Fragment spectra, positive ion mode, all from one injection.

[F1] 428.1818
120.0584  12%; 120.0816  81% = C8H10N+; 130.0628  19%; 172.0767  10% = C11H10NO+; 175.0881  61%; 190.0825  15% = C6H12N3O4+; 200.0721  9% = C12H10NO2+; 217.1019  15% = C17H13+; 235.1090  100% = C12H15N2O3+; 236.1116  14%
Assignment: Likely Asp-Phe-Phe, NC(CC(=O)O)C(=O)NC(Cc1ccccc1)C(=O)NC(Cc1ccccc1)C(=O)O or a close isomer (C22H25N3O6, [M+H]+). Class: Polypeptides. Observed at 200 s.
Possible structures for C22H25N3O6 [M+H]+ (probability): Asp-Phe-Phe, NC(CC(=O)O)C(=O)NC(Cc1ccccc1)C(=O)NC(Cc1ccccc1)C(=O)O, p=71%; none of these, p=29%

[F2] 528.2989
140.0375  100% = C3H10NO3S+; 157.1021  8% = C12H13+; 225.1762  9%; 227.1352  13%; 253.1701  16%; 335.2358  27% = C24H31O+; 336.2408  8%; 353.2398  20%; 354.2594  9%; 492.2788  9% = C27H42NO5S+
Assignment: Ion formula probably C27H46NO7S+. Class: Steroids and steroid derivatives. Observed at 247 s.

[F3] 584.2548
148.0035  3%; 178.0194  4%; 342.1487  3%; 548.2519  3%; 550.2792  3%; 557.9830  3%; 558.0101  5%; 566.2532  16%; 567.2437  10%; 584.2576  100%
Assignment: No formula scored well. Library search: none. Observed at 253 s.

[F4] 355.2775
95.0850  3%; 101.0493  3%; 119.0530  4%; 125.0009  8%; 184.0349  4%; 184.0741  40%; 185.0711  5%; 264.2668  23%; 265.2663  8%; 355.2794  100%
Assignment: Formula candidates: C20H39N2OS+ (56% of fragment height). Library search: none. Observed at 412 s.

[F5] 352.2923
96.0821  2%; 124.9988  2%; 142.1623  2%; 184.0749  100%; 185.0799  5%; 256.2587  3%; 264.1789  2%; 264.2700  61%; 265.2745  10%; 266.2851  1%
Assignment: Formula candidates: C20H38N3O2+ (66% of fragment height). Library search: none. Observed at 416 s.

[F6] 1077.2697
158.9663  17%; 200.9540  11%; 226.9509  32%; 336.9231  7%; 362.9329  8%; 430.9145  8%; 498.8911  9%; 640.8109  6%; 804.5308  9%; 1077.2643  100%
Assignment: Reads as siloxane background ion. This scan alone may not settle the call. Observed at 534 s.

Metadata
Source given for the study: animalia
Acquired on: maXis
Preparation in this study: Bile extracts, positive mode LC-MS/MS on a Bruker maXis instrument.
Material: bile
Method: positive mode LC-MS/MS, maXis
Study: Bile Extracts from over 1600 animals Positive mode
